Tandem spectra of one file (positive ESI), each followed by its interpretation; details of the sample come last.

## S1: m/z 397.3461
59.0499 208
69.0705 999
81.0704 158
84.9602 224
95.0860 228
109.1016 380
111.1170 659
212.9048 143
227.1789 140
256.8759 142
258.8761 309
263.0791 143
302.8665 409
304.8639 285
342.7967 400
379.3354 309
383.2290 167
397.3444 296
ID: Small ions: 111.1170 C8H15+, 109.1016 C8H13+, 95.0860 C7H11+, 81.0704 C6H9+, 69.0705 C5H9+, 59.0499 C3H7O+. Formula: undetermined. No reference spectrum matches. It comes off at 49.6 min.

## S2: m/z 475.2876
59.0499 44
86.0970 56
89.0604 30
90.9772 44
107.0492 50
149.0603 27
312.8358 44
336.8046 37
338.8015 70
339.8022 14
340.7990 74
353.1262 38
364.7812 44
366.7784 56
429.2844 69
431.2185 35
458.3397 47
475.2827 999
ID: Losses from the precursor: CH2O2 to 429.2844. Small ions: 107.0492 C7H7O+, 89.0604 C4H9O2+, 86.0970 C5H12N+. Formula: undetermined. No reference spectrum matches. It comes off at 49.7 min.

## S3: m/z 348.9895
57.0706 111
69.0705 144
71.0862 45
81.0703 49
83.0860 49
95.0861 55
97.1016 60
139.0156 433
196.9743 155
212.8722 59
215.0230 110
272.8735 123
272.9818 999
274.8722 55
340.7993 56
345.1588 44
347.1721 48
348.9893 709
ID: Ion formula C9H18Cl3NaO4P+; adduct and structure open. It comes off at 49.7 min.

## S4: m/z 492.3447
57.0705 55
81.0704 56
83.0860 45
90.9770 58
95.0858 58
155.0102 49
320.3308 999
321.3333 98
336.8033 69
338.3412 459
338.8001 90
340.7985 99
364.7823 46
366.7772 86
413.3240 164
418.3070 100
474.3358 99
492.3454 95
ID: Ion formula C25H51NO6P+; adduct and structure open. It comes off at 49.7 min.

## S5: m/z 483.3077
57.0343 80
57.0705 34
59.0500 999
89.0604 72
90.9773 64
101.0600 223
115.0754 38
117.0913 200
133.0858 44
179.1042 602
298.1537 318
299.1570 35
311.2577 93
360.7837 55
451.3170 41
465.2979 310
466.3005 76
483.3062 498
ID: Losses from the precursor: H2O to 465.2979. Small ions: 117.0913 C6H13O2+, 101.0600 C5H9O2+, 89.0604 C4H9O2+. Formula: undetermined. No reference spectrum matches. It comes off at 49.7 min.

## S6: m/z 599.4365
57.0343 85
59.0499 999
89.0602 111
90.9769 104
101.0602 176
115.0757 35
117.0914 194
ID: Tentatively CC(O)COC(C)COC(C)COC(C)COC(C)COCC(C)OCC(C)OCC(C)OCC(C)OCC(C)O or a related isomer (C30H62O11, [M+H]+). Class: Organooxygen compounds. Estimated probability 0.52. It comes off at 49.7 min.
Peak assignments: 57.0343: C3H5O+; 59.0499: C3H7O+; 89.0602: C4H9O2+; 101.0602: C5H9O2+; 117.0914: C6H13O2+
Ranked candidates for C30H62O11 [M+H]+: PPG (10), CC(O)COC(C)COC(C)COC(C)COC(C)COC(C)COC(C)COC(C)COC(C)COC(C)CO: 0.30; CC(O)COC(C)COC(C)COC(C)COC(C)COCC(C)OCC(C)OCC(C)OCC(C)OCC(C)O: 0.13; not listed: 0.57

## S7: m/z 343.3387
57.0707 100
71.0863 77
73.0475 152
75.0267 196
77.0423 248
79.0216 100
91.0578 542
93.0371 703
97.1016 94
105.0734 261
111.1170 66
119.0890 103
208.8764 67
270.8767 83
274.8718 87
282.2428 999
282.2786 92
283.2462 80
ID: Small ions: 111.1170 C8H15+, 97.1016 C7H13+, 71.0863 C5H11+. Formula: undetermined. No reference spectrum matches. It comes off at 49.7 min.

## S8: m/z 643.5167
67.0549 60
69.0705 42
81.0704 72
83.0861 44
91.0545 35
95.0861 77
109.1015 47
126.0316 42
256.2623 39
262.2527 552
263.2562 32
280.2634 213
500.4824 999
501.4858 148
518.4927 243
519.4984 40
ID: Tentatively CCCCCCCCCC=CCCC=CC(O)C(COP(=O)(O)CCN)NC(=O)CCCCCCCCCCCCCCC or a related isomer (C36H71N2O5P, [M+H]+). Class: Sphingolipids. Estimated probability 0.52. It comes off at 49.7 min.
Peak assignments: 67.0549: C5H7+; 69.0705: C5H9+; 81.0704: C6H9+; 83.0861: C6H11+; 95.0861: C7H11+; 109.1015: C8H13+; 126.0316: C2H9NO3P+; 262.2527: C18H32N+; 280.2634: C18H34NO+; 500.4824: C34H62NO+ (loss of C2H10NO4P)
Ranked candidates for C36H71N2O5P [M+H]+: CCCCCCCCCC=CCCC=CC(O)C(COP(=O)(O)CCN)NC(=O)CCCCCCCCCCCCCCC: 0.38; not listed: 0.62

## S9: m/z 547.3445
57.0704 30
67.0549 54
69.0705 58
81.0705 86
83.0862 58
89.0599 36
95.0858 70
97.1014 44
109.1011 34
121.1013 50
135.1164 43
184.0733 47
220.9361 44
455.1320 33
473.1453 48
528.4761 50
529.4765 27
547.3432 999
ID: Small ions: 121.1013 C9H13+, 109.1011 C8H13+, 97.1014 C7H13+, 95.0858 C7H11+, 89.0599 C4H9O2+, 83.0862 C6H11+, 81.0705 C6H9+, 69.0705 C5H9+, 67.0549 C5H7+, 57.0704 C4H9+. Candidate ion formulas, none certain: C26H52NaO10+ (63% of fragment height). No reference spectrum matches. It comes off at 49.7 min.

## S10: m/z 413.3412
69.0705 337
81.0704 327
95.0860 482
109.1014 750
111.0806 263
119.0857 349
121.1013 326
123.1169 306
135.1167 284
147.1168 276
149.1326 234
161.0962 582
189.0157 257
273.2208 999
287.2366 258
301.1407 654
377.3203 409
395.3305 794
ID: Likely formula C28H44O2 ([M+H]+, ion C28H45O2+). Estimated probability 0.87. It comes off at 49.7 min.
Peak assignments: 69.0705: C5H9+; 81.0704: C6H9+; 95.0860: C7H11+; 109.1014: C8H13+; 111.0806: C7H11O+; 119.0857: C9H11+; 121.1013: C9H13+; 123.1169: C9H15+; 135.1167: C10H15+; 147.1168: C11H15+; 149.1326: C11H17+; 161.0962: C11H13O+; 377.3203: C28H41+ (loss of 2 H2O)
Ranked candidates for C28H44O2 [M+H]+: 1alpha-hydroxyvitamin D2, C=C1C(=CC=C2CCCC3(C)C2CCC3C(C)C=CC(C)C(C)C)CC(O)CC1O: 0.09; 25-hydroxyvitamin D2, C=C1CCC(O)CC1=CC=C1CCCC2(C)C1CCC2C(C)C=CC(C)C(C)(C)O: 0.08; CC1C(O)CCC2(C)C1CCC1(C)C3CCC4(C)CCC(C)(C)CC4C3=CC(=O)C12: 0.05; C=C1CC(=C)C(O)CC1=CC=C1CCCC2(C)C1CCC2C(C)CCCC(C)(C)O: 0.04; not listed: 0.74

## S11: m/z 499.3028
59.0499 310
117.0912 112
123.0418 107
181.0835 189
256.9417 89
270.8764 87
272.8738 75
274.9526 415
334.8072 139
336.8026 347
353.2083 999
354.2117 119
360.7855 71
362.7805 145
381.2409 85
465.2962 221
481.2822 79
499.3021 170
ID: Small ions: 117.0912 C6H13O2+. Formula: undetermined. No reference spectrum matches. It comes off at 49.7 min.

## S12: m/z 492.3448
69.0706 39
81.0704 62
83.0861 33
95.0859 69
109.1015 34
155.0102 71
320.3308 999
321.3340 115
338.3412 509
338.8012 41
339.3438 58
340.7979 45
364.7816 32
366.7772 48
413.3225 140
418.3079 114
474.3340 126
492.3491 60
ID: Ion formula C25H51NO6P+; adduct and structure open. It comes off at 49.8 min.

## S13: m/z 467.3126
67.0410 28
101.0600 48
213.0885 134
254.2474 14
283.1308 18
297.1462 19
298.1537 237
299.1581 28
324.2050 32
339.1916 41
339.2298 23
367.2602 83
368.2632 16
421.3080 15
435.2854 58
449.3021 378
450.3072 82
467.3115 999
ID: Small ions: 101.0600 C5H9O2+. Formula: undetermined. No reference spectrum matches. It comes off at 49.8 min.

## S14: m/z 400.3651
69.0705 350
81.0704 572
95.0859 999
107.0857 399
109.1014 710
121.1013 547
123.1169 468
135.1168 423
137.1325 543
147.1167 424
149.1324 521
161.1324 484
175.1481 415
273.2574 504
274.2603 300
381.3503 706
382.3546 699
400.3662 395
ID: Best ion formula, uncertain: C28H47O+. What was isolated is the M+1 isotope of that ion. Estimated probability 0.88. It comes off at 49.8 min.

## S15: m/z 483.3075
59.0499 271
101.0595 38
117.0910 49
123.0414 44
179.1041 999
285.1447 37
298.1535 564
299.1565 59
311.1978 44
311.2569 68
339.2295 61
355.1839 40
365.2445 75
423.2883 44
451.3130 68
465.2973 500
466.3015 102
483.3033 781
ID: Formula: undetermined. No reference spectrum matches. It comes off at 49.8 min.

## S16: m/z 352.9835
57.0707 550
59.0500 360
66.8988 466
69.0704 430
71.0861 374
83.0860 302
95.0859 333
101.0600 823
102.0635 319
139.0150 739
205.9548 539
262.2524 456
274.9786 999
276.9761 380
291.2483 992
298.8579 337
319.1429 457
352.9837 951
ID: Small ions: 101.0600 C5H9O2+, 95.0859 C7H11+, 83.0860 C6H11+, 71.0861 C5H11+, 69.0704 C5H9+. Formula: undetermined. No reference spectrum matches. It comes off at 49.8 min.

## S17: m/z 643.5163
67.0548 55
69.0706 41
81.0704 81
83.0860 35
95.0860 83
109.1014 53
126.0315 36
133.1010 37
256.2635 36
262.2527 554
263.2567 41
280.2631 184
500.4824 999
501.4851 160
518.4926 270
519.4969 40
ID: Tentatively CCCCCCCCCC=CCCC=CC(O)C(COP(=O)(O)CCN)NC(=O)CCCCCCCCCCCCCCC or a related isomer (C36H71N2O5P, [M+H]+). It comes off at 49.8 min.

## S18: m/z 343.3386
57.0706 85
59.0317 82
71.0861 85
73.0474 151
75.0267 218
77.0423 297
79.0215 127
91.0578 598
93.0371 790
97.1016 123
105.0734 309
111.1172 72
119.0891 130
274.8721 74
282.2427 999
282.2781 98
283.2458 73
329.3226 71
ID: Small ions: 111.1172 C8H15+, 97.1016 C7H13+, 71.0861 C5H11+. Formula: undetermined. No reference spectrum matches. It comes off at 49.8 min.

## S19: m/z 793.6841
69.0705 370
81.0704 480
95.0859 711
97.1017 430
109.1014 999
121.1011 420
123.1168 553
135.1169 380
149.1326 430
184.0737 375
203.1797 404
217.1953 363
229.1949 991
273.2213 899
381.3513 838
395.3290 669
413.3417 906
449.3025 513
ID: Small ions: 149.1326 C11H17+, 135.1169 C10H15+, 123.1168 C9H15+, 121.1011 C9H13+, 109.1014 C8H13+, 97.1017 C7H13+, 95.0859 C7H11+, 81.0704 C6H9+, 69.0705 C5H9+. Formula: undetermined. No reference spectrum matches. It comes off at 49.8 min.

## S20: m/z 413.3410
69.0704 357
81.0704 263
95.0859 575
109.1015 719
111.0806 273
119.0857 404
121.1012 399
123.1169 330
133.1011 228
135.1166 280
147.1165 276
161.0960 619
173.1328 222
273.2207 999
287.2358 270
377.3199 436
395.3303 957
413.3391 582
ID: Small ions: 173.1328 C13H17+, 133.1011 C10H13+, 123.1169 C9H15+, 121.1012 C9H13+, 119.0857 C9H11+, 111.0806 C7H11O+, 109.1015 C8H13+, 95.0859 C7H11+, 81.0704 C6H9+, 69.0704 C5H9+. Formula: undetermined. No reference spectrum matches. It comes off at 49.8 min.

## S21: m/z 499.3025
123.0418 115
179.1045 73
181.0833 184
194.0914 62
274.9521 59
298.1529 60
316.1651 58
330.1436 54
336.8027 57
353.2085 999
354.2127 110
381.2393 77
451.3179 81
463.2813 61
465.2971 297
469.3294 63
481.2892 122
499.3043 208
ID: Best ion formula, uncertain: C28H44NaO6+. Estimated probability 0.56. It comes off at 49.8 min.
Peak assignments: 123.0418: C5H8NaO2+; 179.1045: C9H16NaO2+; 181.0833: C8H14NaO3+; 353.2085: C21H30NaO3+ (loss of C7H14O3); 499.3043: precursor

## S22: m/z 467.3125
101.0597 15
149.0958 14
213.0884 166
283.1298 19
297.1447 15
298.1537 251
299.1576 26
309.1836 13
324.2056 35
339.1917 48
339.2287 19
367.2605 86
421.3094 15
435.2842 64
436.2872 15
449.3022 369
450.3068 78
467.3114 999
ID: Formula: undetermined. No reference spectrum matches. It comes off at 49.9 min.

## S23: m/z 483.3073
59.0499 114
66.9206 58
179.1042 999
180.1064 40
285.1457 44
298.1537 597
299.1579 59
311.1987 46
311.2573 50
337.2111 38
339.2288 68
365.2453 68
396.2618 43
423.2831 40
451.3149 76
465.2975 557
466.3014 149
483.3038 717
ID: Losses from the precursor: H2O to 465.2975. Formula: undetermined. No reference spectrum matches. It comes off at 49.9 min.

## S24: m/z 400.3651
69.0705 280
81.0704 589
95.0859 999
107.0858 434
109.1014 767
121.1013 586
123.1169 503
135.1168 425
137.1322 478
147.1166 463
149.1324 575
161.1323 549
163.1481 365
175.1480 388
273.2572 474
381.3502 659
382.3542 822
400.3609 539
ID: Small ions: 163.1481 C12H19+, 149.1324 C11H17+, 135.1168 C10H15+, 123.1169 C9H15+, 121.1013 C9H13+, 109.1014 C8H13+, 107.0858 C8H11+, 95.0859 C7H11+, 81.0704 C6H9+, 69.0705 C5H9+. Formula: undetermined. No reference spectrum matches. It comes off at 49.9 min.

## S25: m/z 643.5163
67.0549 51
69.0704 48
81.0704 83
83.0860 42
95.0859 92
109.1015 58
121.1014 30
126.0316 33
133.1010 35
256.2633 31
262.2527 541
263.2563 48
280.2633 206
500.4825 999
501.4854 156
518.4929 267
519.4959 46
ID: Tentatively CCCCCCCCCC=CCCC=CC(O)C(COP(=O)(O)CCN)NC(=O)CCCCCCCCCCCCCCC or a related isomer (C36H71N2O5P, [M+H]+). Class: Sphingolipids. Estimated probability 0.52. It comes off at 49.9 min.
Peak assignments: 67.0549: C5H7+; 69.0704: C5H9+; 81.0704: C6H9+; 83.0860: C6H11+; 95.0859: C7H11+; 109.1015: C8H13+; 262.2527: C18H32N+; 280.2633: C18H34NO+; 500.4825: C34H62NO+ (loss of C2H10NO4P); 518.4929: C34H64NO2+ (loss of C2H8NO3P)
Ranked candidates for C36H71N2O5P [M+H]+: CCCCCCCCCC=CCCC=CC(O)C(COP(=O)(O)CCN)NC(=O)CCCCCCCCCCCCCCC: 0.38; not listed: 0.62

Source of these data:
Organism: Bathymodiolus puteoserpentis
Acquired on: Q Exactive
Preparation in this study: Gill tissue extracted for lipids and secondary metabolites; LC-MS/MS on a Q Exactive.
Run details: material: gill tissue
Study: Bathymodiolus comp
Keywords: metabolomics
